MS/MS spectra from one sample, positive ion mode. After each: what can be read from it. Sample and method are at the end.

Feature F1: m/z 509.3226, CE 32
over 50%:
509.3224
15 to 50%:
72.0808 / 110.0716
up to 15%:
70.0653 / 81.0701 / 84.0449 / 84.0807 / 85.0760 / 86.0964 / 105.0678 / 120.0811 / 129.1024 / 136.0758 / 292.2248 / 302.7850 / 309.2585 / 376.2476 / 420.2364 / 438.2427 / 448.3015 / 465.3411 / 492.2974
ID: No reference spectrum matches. No confident formula. Low-mass fragments fit 136.0758 C8H10NO+, 129.1024 C6H13N2O+, 120.0811 C8H10N+, 110.0716 C5H8N3+, 86.0964 C5H12N+, 85.0760 C4H9N2+, 84.0807 C5H10N+, 84.0449 C4H6NO+, 81.0701 C6H9+, 72.0808 C4H10N+, 70.0653 C4H8N+. The spectrum may be mixed. Elutes at 6.2 min.

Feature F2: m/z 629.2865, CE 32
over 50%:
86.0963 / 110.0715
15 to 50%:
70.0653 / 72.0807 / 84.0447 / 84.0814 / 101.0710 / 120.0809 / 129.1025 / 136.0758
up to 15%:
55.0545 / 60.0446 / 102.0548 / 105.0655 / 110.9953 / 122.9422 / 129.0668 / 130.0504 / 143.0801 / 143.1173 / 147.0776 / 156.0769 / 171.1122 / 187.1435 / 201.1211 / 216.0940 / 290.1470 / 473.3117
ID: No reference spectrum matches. No confident formula. Low-mass fragments fit 156.0769 C6H10N3O2+, 136.0758 C8H10NO+, 130.0504 C5H8NO3+, 129.1025 C6H13N2O+, 120.0809 C8H10N+, 110.0715 C5H8N3+, 105.0655 C3H9N2O2+, 102.0548 C4H8NO2+, 101.0710 C4H9N2O+, 86.0963 C5H12N+, 84.0814 C5H10N+, 84.0447 C4H6NO+, 72.0807 C4H10N+, 70.0653 C4H8N+, 60.0446 C2H6NO+, 55.0545 C4H7+. Elutes at 6.1 min.

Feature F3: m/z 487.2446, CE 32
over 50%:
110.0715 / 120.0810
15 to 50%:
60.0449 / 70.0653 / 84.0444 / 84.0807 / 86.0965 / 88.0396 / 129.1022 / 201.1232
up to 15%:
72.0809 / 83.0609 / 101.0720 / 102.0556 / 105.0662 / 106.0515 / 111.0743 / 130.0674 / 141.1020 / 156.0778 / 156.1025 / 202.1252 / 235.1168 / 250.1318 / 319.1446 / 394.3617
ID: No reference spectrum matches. No confident formula. Low-mass fragments fit 156.1025 C8H14NO2+, 141.1020 C7H13N2O+, 129.1022 C6H13N2O+, 120.0810 C8H10N+, 110.0715 C5H8N3+, 105.0662 C3H9N2O2+, 102.0556 C4H8NO2+, 88.0396 C3H6NO2+, 86.0965 C5H12N+, 84.0807 C5H10N+, 84.0444 C4H6NO+, 83.0609 C4H7N2+, 72.0809 C4H10N+, 70.0653 C4H8N+, 60.0449 C2H6NO+. Elutes at 6.1 min.

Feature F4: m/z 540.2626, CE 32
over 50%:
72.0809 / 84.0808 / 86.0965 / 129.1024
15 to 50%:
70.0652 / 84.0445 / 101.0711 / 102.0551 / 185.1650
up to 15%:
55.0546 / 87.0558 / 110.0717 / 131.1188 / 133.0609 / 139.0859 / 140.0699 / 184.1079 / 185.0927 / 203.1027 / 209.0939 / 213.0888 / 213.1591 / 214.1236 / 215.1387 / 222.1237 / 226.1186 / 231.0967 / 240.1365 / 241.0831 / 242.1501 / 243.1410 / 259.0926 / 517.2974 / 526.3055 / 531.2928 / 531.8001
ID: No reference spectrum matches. No confident formula. Low-mass fragments fit 129.1024 C6H13N2O+, 110.0717 C5H8N3+, 102.0551 C4H8NO2+, 101.0711 C4H9N2O+, 87.0558 C3H7N2O+, 86.0965 C5H12N+, 84.0808 C5H10N+, 84.0445 C4H6NO+, 72.0809 C4H10N+, 70.0652 C4H8N+, 55.0546 C4H7+. The spectrum may be mixed. Elutes at 6.2 min.

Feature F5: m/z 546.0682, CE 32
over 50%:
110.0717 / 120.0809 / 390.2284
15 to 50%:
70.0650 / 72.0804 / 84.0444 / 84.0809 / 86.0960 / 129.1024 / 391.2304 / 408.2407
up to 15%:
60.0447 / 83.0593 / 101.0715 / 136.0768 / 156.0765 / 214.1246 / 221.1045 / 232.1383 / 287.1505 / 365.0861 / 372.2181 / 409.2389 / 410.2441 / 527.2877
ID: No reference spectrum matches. No confident formula. Low-mass fragments fit 156.0765 C6H10N3O2+, 129.1024 C6H13N2O+, 120.0809 C8H10N+, 110.0717 C5H8N3+, 101.0715 C4H9N2O+, 86.0960 C5H12N+, 84.0809 C5H10N+, 84.0444 C4H6NO+, 72.0804 C4H10N+, 70.0650 C4H8N+, 60.0447 C2H6NO+. The spectrum may be mixed. Elutes at 6.2 min.

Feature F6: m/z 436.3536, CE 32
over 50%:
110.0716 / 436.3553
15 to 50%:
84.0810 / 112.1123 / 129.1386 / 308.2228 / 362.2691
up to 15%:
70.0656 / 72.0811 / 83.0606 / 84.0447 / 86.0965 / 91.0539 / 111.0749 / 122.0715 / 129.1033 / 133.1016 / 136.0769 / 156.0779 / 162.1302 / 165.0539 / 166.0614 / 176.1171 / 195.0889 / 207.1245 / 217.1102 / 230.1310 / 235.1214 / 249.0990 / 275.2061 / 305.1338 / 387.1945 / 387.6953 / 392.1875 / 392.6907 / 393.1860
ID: Tentative composition C25H46N3O3+. Confidence 0.55. The spectrum may be mixed. Elutes at 6.2 min.
Assigned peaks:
70.0656 C4H8N+
72.0811 C4H10N+
83.0606 C4H7N2+
84.0447 C4H6NO+
84.0810 C5H10N+
86.0965 C5H12N+
91.0539 C7H7+
110.0716 C5H8N3+
112.1123 C7H14N+
122.0715 C6H8N3+
129.1033 C6H13N2O+
129.1386 C7H17N2+
133.1016 C10H13+
166.0614 C7H8N3O2+
235.1214 C13H17NO3+•
308.2228 C18H30NO3+
362.2691 C22H36NO3+
436.3553 precursor

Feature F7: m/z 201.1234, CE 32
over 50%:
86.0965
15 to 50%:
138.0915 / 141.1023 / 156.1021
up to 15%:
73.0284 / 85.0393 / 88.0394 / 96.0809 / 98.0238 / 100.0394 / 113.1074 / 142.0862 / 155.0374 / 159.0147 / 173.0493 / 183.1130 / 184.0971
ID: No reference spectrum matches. Tentative formulas, best first: C9H17N2O3+ (92% of fragment height). Top candidate: [M+H]+ of C9H16N2O3. Under C9H17N2O3+: fragment formulas: 184.0971 C9H14NO3+, 183.1130 C9H15N2O2+, 156.1021 C8H14NO2+, 142.0862 C7H12NO2+, 141.1023 C7H13N2O+, 138.0915 C8H12NO+, 113.1074 C6H13N2+, 100.0394 C4H6NO2+, 98.0238 C4H4NO2+, 96.0809 C6H10N+, 88.0394 C3H6NO2+, 86.0965 C5H12N+, 73.0284 C3H5O2+. Neutral losses: CH3NO to 156.1021, C2H4O2 to 141.1023. The spectrum may be mixed. Elutes at 6.1 min.

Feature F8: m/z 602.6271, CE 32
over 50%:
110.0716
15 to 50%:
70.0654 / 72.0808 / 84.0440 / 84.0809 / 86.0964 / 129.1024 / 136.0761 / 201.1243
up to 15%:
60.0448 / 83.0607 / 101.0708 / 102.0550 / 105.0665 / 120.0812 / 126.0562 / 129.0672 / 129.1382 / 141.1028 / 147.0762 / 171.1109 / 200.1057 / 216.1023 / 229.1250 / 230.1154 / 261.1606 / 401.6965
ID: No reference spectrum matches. No confident formula. Low-mass fragments fit 147.0762 C5H11N2O3+, 141.1028 C7H13N2O+, 136.0761 C8H10NO+, 129.1024 C6H13N2O+, 120.0812 C8H10N+, 110.0716 C5H8N3+, 105.0665 C3H9N2O2+, 102.0550 C4H8NO2+, 101.0708 C4H9N2O+, 86.0964 C5H12N+, 84.0809 C5H10N+, 84.0440 C4H6NO+, 83.0607 C4H7N2+, 72.0808 C4H10N+, 70.0654 C4H8N+, 60.0448 C2H6NO+. Elutes at 6.1 min.

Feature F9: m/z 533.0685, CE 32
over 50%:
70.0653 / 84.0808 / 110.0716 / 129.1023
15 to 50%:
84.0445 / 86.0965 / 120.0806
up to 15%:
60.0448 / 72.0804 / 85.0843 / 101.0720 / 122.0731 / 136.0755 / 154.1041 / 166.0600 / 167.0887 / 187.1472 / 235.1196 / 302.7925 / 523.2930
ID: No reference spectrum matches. No confident formula. Low-mass fragments fit 136.0755 C8H10NO+, 129.1023 C6H13N2O+, 120.0806 C8H10N+, 110.0716 C5H8N3+, 86.0965 C5H12N+, 84.0808 C5H10N+, 84.0445 C4H6NO+, 72.0804 C4H10N+, 70.0653 C4H8N+, 60.0448 C2H6NO+. The spectrum may be mixed. Elutes at 6.2 min.

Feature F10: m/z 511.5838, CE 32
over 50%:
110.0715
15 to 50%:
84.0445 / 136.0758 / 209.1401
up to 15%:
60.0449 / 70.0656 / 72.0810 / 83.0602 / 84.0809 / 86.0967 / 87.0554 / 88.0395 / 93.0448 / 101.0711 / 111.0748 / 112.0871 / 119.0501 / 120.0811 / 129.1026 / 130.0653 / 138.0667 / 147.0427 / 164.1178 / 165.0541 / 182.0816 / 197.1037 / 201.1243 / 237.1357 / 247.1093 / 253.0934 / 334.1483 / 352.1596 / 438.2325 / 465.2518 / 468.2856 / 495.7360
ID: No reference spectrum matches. No confident formula. Low-mass fragments fit 164.1178 C9H14N3+, 136.0758 C8H10NO+, 129.1026 C6H13N2O+, 120.0811 C8H10N+, 110.0715 C5H8N3+, 93.0448 C5H5N2+, 87.0554 C3H7N2O+, 86.0967 C5H12N+, 84.0809 C5H10N+, 84.0445 C4H6NO+, 83.0602 C4H7N2+, 72.0810 C4H10N+, 70.0656 C4H8N+. The spectrum may be mixed. Elutes at 6.2 min.

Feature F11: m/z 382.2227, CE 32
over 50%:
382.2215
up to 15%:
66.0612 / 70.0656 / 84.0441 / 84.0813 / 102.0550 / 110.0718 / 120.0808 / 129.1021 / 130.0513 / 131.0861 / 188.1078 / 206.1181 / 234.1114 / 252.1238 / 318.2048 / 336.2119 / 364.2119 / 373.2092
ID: Ion C20H32NO6+, likely [M+H]+ of C20H31NO6; structure open. A better scan would help confirm this. Confidence 0.78. The spectrum may be mixed. Elutes at 6.2 min.
Assigned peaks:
70.0656 C4H8N+
84.0441 C4H6NO+
84.0813 C5H10N+
102.0550 C4H8NO2+
120.0808 C8H10N+
131.0861 C10H11+
188.1078 C12H14NO+
206.1181 C12H16NO2+
252.1238 C13H18NO4+
364.2119 C20H30NO5+
382.2215 precursor

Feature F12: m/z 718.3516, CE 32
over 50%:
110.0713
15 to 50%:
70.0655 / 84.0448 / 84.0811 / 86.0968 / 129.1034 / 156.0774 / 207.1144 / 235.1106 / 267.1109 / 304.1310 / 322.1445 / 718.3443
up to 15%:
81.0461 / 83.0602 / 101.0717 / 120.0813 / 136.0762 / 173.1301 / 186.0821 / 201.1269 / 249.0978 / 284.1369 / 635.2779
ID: Ion C32H48N9O10+, likely [M+H]+ of C32H47N9O10; structure open. Confidence 0.82. Elutes at 6.1 min.
Assigned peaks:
70.0655 C4H8N+
83.0602 C4H7N2+
84.0448 C4H6NO+
84.0811 C5H10N+
86.0968 C5H12N+
101.0717 C4H9N2O+
110.0713 C5H8N3+
120.0813 C8H10N+
136.0762 C8H10NO+
156.0774 C6H10N3O2+
201.1269 C14H17O+
235.1106 C15H13N3+•
267.1109 C12H11N8+
284.1369 C12H14N9+
304.1310 C16H14N7+
322.1445 C20H20NO3+
635.2779 C27H39N8O10+
718.3443 precursor

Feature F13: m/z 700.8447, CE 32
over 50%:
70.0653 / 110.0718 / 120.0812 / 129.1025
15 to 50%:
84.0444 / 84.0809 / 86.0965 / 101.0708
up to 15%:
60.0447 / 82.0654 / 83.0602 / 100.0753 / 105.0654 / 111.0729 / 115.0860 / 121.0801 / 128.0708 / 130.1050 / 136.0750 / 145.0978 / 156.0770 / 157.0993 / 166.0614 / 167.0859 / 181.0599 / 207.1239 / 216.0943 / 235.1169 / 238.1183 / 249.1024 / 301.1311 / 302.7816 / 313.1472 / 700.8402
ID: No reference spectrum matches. No confident formula. Low-mass fragments fit 156.0770 C6H10N3O2+, 145.0978 C6H13N2O2+, 129.1025 C6H13N2O+, 128.0708 C6H10NO2+, 120.0812 C8H10N+, 110.0718 C5H8N3+, 101.0708 C4H9N2O+, 86.0965 C5H12N+, 84.0809 C5H10N+, 84.0444 C4H6NO+, 83.0602 C4H7N2+, 82.0654 C5H8N+, 70.0653 C4H8N+, 60.0447 C2H6NO+. The spectrum may be mixed. Elutes at 6.2 min.

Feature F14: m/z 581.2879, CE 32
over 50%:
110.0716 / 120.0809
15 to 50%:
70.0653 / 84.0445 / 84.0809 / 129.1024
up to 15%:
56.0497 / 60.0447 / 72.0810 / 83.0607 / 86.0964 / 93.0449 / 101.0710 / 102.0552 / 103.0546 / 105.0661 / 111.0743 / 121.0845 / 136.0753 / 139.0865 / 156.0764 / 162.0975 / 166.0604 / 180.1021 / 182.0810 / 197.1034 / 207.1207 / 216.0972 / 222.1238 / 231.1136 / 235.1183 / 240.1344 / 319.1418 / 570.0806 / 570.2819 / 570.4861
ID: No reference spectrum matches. No confident formula. Low-mass fragments fit 129.1024 C6H13N2O+, 120.0809 C8H10N+, 110.0716 C5H8N3+, 105.0661 C3H9N2O2+, 102.0552 C4H8NO2+, 101.0710 C4H9N2O+, 86.0964 C5H12N+, 84.0809 C5H10N+, 84.0445 C4H6NO+, 70.0653 C4H8N+, 60.0447 C2H6NO+. The spectrum may be mixed. Elutes at 6.1 min.

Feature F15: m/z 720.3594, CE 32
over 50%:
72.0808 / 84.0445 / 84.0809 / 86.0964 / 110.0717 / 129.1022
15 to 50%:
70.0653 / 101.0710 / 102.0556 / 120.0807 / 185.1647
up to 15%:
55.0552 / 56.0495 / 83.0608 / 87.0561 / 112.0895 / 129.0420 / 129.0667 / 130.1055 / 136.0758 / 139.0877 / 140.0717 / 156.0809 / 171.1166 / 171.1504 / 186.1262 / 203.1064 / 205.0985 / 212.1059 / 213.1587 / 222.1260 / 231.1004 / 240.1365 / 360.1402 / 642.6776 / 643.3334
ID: Tentative composition C32H48N9O10+. What was isolated is the M+2 isotope of that ion. Confidence 0.61. Elutes at 6.2 min.

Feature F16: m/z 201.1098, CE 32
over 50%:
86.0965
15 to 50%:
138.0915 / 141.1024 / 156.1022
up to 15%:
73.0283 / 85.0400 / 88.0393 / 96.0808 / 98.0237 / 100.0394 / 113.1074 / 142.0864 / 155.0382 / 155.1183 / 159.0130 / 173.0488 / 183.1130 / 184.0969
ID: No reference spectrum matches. No confident formula. Low-mass fragments fit 156.1022 C8H14NO2+, 142.0864 C7H12NO2+, 141.1024 C7H13N2O+, 96.0808 C6H10N+. The spectrum may be mixed. Elutes at 6.1 min.

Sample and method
Organism or sample type: Homo sapiens
Instrument: Thermo Q Exactive HF-X Orbitrap
This injection: birth outcome: Live birth; clinical group: low semen quality; material: seminal plasma; chromatography: Reversed phase; Acquity UPLC HSS T3 C18 (100 x 2.1mm, 1.8um); seminal quality: LSQ
Study: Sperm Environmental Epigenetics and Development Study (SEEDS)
